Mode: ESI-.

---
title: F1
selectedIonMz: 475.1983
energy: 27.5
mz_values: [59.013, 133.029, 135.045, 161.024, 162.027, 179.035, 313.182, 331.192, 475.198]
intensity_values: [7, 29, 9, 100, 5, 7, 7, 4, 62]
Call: Formula candidates: C26H27N4O5- 0.12.

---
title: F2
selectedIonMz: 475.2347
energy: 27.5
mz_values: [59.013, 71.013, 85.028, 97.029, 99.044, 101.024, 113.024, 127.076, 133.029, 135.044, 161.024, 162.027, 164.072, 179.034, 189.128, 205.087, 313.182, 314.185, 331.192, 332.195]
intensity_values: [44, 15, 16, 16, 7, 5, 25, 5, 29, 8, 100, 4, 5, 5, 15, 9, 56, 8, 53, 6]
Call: Formula candidates: C27H31N4O4- 0.09. Precursor loses C6H10O5 to 313.182.

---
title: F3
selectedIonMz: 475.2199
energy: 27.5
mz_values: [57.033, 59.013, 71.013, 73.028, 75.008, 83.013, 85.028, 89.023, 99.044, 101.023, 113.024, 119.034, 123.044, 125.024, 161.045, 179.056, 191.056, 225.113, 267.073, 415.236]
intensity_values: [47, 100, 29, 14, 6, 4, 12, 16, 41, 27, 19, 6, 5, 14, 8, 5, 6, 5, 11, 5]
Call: Formula candidates: C23H31N4O7- 0.16.

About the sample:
Source given for the study: Solidago canadensis
Instrument: Q Exactive
Title: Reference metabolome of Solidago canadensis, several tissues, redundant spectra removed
